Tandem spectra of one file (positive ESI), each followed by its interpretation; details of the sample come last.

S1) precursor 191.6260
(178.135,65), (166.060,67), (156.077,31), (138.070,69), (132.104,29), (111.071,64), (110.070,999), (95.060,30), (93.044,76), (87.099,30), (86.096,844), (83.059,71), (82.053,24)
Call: No confident formula. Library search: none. Retention time: 2.1 min.

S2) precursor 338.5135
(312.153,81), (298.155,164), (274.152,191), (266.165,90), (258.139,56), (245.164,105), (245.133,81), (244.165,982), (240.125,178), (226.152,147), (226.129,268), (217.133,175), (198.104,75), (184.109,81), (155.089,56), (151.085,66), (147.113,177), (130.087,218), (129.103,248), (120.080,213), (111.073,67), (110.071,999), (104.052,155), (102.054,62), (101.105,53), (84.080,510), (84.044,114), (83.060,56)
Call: Fragments with one fitting formula: 130.087 C6H12NO2+, 129.103 C6H13N2O+, 102.054 C4H8NO2+, 84.080 C5H10N+, 84.044 C4H6NO+. Commonly read as 84.080 (lysine or pipecolate immonium), though other structures fit. No confident formula. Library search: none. Retention time: 2.0 min.

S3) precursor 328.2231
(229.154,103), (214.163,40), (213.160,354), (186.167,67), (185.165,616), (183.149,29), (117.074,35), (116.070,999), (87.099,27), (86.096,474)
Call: [M+H]+ of C16H29N3O4; a weak lead is Leu-Val-Pro, CC(C)CC(N)C(=O)NC(C(=O)N1CCCC1C(=O)O)C(C)C or something close to it. Class: Carboxylic acids and derivatives. Estimated probability 0.52. Retention time: 2.1 min.
Structure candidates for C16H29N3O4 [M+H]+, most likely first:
- 10% Ile-Val-Pro, CCC(C)C(N)C(=O)NC(C(=O)N1CCCC1C(=O)O)C(C)C
- 8% Val-Ile-Pro, CCC(C)C(NC(=O)C(N)C(C)C)C(=O)N1CCCC1C(=O)O
- 6% Leu-Val-Pro, CC(C)CC(N)C(=O)NC(C(=O)N1CCCC1C(=O)O)C(C)C
- 4% Val-Leu-Pro, CC(C)CC(NC(=O)C(N)C(C)C)C(=O)N1CCCC1C(=O)O
- 72% something else
Peak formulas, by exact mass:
- 229.154 C11H21N2O3+
- 213.160 C11H21N2O2+
- 185.165 C10H21N2O+
- 116.070 C5H10NO2+
- 86.096 C5H12N+

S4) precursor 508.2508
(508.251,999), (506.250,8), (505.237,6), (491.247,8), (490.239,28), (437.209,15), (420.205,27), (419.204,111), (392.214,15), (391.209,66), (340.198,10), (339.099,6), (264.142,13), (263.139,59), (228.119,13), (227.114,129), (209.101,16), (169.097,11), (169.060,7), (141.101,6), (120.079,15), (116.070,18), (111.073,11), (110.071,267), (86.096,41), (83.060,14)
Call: Ion C22H34N7O7+, likely [M+H]+ of C22H33N7O7; structure open. Class: Polypeptides. Estimated probability 0.88. Retention time: 2.0 min.
Structure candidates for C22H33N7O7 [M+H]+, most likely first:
- 12% CC(C)CC(NC(=O)CNC(=O)C1CCC(=O)N1)C(=O)NC(Cc1cnc[nH]1)C(=O)NC(C)C(=O)O (in silico)
- 7% CCC(C)C(NC(=O)CNC(=O)C1CCC(=O)N1)C(=O)NC(Cc1cnc[nH]1)C(=O)NC(C)C(=O)O (in silico)
- 81% something else
Peak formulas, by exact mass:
- 508.251 C22H34N7O7+ (precursor)
- 490.239 C22H32N7O6+
- 419.204 C19H27N6O5+
- 391.209 C18H27N6O4+
- 263.139 C14H19N2O3+
- 227.114 C9H15N4O3+
- 169.097 C8H13N2O2+
- 116.070 C5H10NO2+
- 110.071 C5H8N3+
- 86.096 C5H12N+
- 83.060 C4H7N2+

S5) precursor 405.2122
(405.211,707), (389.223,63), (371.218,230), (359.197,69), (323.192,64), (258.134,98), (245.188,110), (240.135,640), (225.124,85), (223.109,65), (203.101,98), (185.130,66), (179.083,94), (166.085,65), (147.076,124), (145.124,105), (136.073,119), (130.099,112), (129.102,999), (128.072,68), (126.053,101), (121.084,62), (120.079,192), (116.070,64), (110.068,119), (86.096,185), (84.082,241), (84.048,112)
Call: Tentative composition C20H29N4O5+. A better scan would help confirm this. Estimated probability 0.76. Retention time: 2.0 min.
Peak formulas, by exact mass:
- 405.211 C20H29N4O5+ (precursor)
- 258.134 C12H20NO5+
- 245.188 C17H25O+
- 225.124 C11H17N2O3+
- 203.101 C8H15N2O4+
- 166.085 C9H12NO2+
- 147.076 C5H11N2O3+
- 129.102 C6H13N2O+
- 126.053 C4H6N4O+•
- 116.070 C5H10NO2+
- 86.096 C5H12N+
- 84.082 C5H10N+

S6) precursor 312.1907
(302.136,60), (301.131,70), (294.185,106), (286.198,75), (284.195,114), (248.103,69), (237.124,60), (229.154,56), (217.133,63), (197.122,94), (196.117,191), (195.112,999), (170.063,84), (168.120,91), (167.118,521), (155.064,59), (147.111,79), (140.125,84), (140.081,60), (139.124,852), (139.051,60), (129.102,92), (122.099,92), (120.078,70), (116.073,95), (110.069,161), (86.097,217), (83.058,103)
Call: Mass differences fit CO to 284.195. Fragments with one fitting formula: 167.118 C9H15N2O+, 147.111 C6H15N2O2+, 86.097 C5H12N+. Commonly read as 86.097 (leucine or isoleucine immonium), though other structures fit. No confident formula. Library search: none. Retention time: 2.0 min.

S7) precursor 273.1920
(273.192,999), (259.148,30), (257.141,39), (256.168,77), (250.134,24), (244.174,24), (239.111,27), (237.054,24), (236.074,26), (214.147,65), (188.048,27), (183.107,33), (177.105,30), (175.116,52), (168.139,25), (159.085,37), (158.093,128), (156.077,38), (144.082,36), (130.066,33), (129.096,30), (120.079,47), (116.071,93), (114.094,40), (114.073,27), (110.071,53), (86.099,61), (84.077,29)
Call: Ion C12H25N4O3+, likely [M+H]+ of C12H24N4O3; structure open. Retention time: 2.0 min.

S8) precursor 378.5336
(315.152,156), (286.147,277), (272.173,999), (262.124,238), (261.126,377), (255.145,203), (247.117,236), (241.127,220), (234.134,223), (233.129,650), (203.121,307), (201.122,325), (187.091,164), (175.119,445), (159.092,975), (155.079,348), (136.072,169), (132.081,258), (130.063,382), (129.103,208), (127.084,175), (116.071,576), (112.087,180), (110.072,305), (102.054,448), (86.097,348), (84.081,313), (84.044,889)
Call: Fragments with one fitting formula: 132.081 C9H10N+, 129.103 C6H13N2O+, 116.071 C5H10NO2+, 102.054 C4H8NO2+, 86.097 C5H12N+, 84.081 C5H10N+, 84.044 C4H6NO+. Commonly read as 86.097 (leucine or isoleucine immonium), 84.081 (lysine or pipecolate immonium), 84.044 (glutamate or glutamine fragment), though other structures fit. No confident formula. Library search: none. Retention time: 2.1 min.

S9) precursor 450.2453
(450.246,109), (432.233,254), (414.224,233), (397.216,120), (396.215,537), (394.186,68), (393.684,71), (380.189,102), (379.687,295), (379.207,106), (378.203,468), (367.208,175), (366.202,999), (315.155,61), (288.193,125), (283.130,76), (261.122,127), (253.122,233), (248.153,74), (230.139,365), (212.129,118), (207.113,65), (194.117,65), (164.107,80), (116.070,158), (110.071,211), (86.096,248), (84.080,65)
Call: Tentative composition C19H36N3O9+. Estimated probability 0.60. Retention time: 2.1 min.
Structure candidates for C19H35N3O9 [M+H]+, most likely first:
- 6% CC(C)CC(NCC(=O)C(O)C(O)C(O)CO)C(=O)NCC(=O)NC(C(=O)O)C(C)C (in silico)
- 4% CCC(C)C(NCC(=O)C(O)C(O)C(O)CO)C(=O)NCC(=O)NC(C(=O)O)C(C)C (in silico)
- 90% something else
Peak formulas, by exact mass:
- 450.246 C19H36N3O9+ (precursor)
- 432.233 C19H34N3O8+
- 414.224 C19H32N3O7+
- 380.189 C16H30NO9+
- 378.203 C19H28N3O5+
- 366.202 C18H28N3O5+
- 315.155 C14H23N2O6+
- 230.139 C11H20NO4+
- 212.129 C14H16N2+•
- 207.113 C11H15N2O2+
- 194.117 C11H16NO2+
- 164.107 C10H14NO+
- 116.070 C5H10NO2+
- 110.071 C5H8N3+
- 86.096 C5H12N+
- 84.080 C5H10N+

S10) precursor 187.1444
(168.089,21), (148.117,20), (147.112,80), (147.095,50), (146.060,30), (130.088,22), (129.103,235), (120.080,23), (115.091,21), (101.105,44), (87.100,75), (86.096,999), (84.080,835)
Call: Ion C9H19N2O2+, likely [M+H]+ of C9H18N2O2; structure open. Class: Carboxylic acids and derivatives. Estimated probability 0.82. Retention time: 2.1 min.
Peak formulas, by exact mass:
- 147.112 C6H15N2O2+
- 129.103 C6H13N2O+
- 86.096 C5H12N+
- 84.080 C5H10N+

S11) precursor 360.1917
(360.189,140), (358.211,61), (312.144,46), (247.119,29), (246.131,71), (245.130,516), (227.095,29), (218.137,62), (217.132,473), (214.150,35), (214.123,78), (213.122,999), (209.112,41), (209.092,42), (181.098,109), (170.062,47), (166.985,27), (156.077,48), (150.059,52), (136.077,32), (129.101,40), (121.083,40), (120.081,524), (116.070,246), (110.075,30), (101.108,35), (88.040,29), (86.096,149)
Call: [M+H]+ of C19H25N3O4; probably Phe-Pro-Pro, NC(Cc1ccccc1)C(=O)N1CCCC1C(=O)N1CCCC1C(=O)O or a near isomer. Class: Polypeptides. Estimated probability 0.72. Retention time: 2.0 min.
Structure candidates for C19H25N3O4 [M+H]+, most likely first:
- 72% Phe-Pro-Pro, NC(Cc1ccccc1)C(=O)N1CCCC1C(=O)N1CCCC1C(=O)O
- 28% something else
Peak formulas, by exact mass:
- 360.189 C19H26N3O4+ (precursor)
- 217.132 C13H17N2O+
- 213.122 C10H17N2O3+
- 209.092 C10H13N2O3+
- 116.070 C5H10NO2+
- 86.096 C5H12N+

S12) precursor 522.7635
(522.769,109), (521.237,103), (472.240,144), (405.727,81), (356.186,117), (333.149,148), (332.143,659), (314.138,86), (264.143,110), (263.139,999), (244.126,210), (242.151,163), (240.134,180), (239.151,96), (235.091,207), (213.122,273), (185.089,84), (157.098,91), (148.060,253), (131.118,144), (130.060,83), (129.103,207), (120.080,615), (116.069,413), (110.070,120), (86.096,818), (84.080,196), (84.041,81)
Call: Fragments with one fitting formula: 131.118 C6H15N2O+, 129.103 C6H13N2O+, 116.069 C5H10NO2+, 86.096 C5H12N+, 84.080 C5H10N+. Commonly read as 86.096 (leucine or isoleucine immonium), 84.080 (lysine or pipecolate immonium), though other structures fit. No confident formula. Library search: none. Retention time: 2.0 min.

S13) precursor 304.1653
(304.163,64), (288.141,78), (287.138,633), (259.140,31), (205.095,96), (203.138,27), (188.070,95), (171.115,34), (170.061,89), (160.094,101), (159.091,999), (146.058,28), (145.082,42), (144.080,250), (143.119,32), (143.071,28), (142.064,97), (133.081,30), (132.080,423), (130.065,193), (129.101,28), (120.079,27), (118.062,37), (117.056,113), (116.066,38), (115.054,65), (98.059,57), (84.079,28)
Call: [M+H]+ of C16H21N3O3; a weak lead is tryptophylvaline, CC(C)C(NC(=O)C(N)Cc1c[nH]c2ccccc12)C(=O)O or something close to it. Class: Carboxylic acids and derivatives. Estimated probability 0.56. Retention time: 2.2 min.
Structure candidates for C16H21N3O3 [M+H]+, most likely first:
- 56% tryptophylvaline, CC(C)C(NC(=O)C(N)Cc1c[nH]c2ccccc12)C(=O)O
- 11% Val-trp, CC(C)C(N)C(=O)NC(Cc1c[nH]c2ccccc12)C(=O)O
- 33% something else
Peak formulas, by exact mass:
- 304.163 C16H22N3O3+ (precursor)
- 287.138 C16H19N2O3+
- 205.095 C11H13N2O2+
- 188.070 C11H10NO2+
- 170.061 C11H8NO+
- 159.091 C10H11N2+
- 144.080 C10H10N+
- 142.064 C10H8N+
- 132.080 C9H10N+
- 130.065 C9H8N+
- 117.056 C8H7N+•
- 115.054 C9H7+
- 98.059 C5H8NO+

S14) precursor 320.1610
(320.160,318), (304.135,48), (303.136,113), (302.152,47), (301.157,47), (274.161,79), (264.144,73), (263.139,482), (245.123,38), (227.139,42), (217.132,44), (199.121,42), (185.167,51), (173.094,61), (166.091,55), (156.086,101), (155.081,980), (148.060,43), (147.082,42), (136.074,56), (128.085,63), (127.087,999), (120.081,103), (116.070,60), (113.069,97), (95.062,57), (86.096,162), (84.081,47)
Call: [M+H]+ of C16H21N3O4; probably Gly-Pro-Phe, NCC(=O)N1CCCC1C(=O)NC(Cc1ccccc1)C(=O)O or a near isomer. Class: Polypeptides. Estimated probability 0.71. Retention time: 2.1 min.
Structure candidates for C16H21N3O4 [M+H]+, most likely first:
- 71% Gly-Pro-Phe, NCC(=O)N1CCCC1C(=O)NC(Cc1ccccc1)C(=O)O
- 29% something else
Peak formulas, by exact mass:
- 320.160 C16H22N3O4+ (precursor)
- 263.139 C14H19N2O3+
- 227.139 C11H19N2O3+
- 217.132 C13H17N2O+
- 199.121 C13H15N2+
- 155.081 C7H11N2O2+
- 148.060 C5H10NO4+
- 136.074 C8H10NO+
- 127.087 C6H11N2O+
- 116.070 C5H10NO2+
- 113.069 C5H9N2O+
- 86.096 C5H12N+
- 84.081 C5H10N+

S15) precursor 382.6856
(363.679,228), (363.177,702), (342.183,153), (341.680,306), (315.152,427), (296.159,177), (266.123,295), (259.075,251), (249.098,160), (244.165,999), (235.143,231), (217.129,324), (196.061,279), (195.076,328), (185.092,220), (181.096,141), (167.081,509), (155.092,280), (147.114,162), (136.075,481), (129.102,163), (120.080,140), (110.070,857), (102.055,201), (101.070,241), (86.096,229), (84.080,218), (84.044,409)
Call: Fragments with one fitting formula: 102.055 C4H8NO2+, 101.070 C4H9N2O+, 86.096 C5H12N+, 84.080 C5H10N+. Commonly read as 86.096 (leucine or isoleucine immonium), 84.080 (lysine or pipecolate immonium), though other structures fit. No confident formula. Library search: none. Retention time: 2.2 min.

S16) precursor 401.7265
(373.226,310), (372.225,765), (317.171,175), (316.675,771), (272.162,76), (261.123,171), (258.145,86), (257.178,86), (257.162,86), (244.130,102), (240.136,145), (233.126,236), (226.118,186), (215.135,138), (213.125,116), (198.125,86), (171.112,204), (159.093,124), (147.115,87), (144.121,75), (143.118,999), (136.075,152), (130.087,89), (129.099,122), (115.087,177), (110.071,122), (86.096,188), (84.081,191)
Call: Fragments with one fitting formula: 130.087 C6H12NO2+, 115.087 C5H11N2O+, 86.096 C5H12N+, 84.081 C5H10N+. Commonly read as 86.096 (leucine or isoleucine immonium), 84.081 (lysine or pipecolate immonium), though other structures fit. No confident formula. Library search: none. Retention time: 2.1 min.

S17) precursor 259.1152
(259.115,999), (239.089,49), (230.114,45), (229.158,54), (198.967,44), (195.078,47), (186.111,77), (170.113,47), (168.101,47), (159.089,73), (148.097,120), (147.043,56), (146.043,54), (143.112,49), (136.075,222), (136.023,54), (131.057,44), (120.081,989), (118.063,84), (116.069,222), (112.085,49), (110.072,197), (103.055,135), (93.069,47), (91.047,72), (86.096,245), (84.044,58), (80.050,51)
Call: Fragments with one fitting formula: 103.055 C8H7+, 86.096 C5H12N+, 84.044 C4H6NO+, 80.050 C5H6N+. Commonly read as 86.096 (leucine or isoleucine immonium), though other structures fit. No confident formula. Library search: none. Retention time: 2.0 min.

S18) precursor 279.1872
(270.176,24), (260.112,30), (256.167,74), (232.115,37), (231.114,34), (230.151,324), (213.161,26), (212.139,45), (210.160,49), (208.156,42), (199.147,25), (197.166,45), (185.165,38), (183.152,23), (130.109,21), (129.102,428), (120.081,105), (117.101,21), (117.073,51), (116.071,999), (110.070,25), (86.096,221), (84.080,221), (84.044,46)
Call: Tentative composition C19H23N2+. A better scan would help confirm this. Some main peaks are unassigned, so the spectrum may be mixed. Retention time: 2.1 min.

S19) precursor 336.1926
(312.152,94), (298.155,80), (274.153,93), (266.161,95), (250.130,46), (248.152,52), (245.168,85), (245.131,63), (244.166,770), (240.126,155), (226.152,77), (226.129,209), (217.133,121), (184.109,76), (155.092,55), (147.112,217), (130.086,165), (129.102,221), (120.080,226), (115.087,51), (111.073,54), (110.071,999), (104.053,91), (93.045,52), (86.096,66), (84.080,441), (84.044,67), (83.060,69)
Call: [M+H]+ of C17H25N3O4; a weak lead is Leu-Phe-Gly, CC(C)CC(N)C(=O)NC(Cc1ccccc1)C(=O)NCC(=O)O or something close to it. Class: Polypeptides. A better scan would help confirm this. Estimated probability 0.51. Retention time: 2.1 min.
Structure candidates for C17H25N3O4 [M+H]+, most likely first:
- 31% Leu-Phe-Gly, CC(C)CC(N)C(=O)NC(Cc1ccccc1)C(=O)NCC(=O)O
- 5% Ile-Phe-Gly, CCC(C)C(N)C(=O)NC(Cc1ccccc1)C(=O)NCC(=O)O
- 64% something else
Peak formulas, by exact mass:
- 274.153 C15H20N3O2+
- 244.166 C11H22N3O3+
- 240.126 C15H16N2O+•
- 217.133 C13H17N2O+
- 147.112 C6H15N2O2+
- 130.086 C6H12NO2+
- 129.102 C6H13N2O+
- 115.087 C5H11N2O+
- 110.071 C5H8N3+
- 93.045 C5H5N2+
- 86.096 C5H12N+
- 84.080 C5H10N+
- 84.044 C4H6NO+
- 83.060 C4H7N2+

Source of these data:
Study organism: Homo sapiens
Acquired on: maXis
Method: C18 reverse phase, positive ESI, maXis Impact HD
Setting: anaerobic
Medium: tryptic soy broth
Extract: SPE, 100% methanol elution
Material: culture supernatant
Strain: Bacteroides dorei CL02T12C06
Title: HMP cultures full set
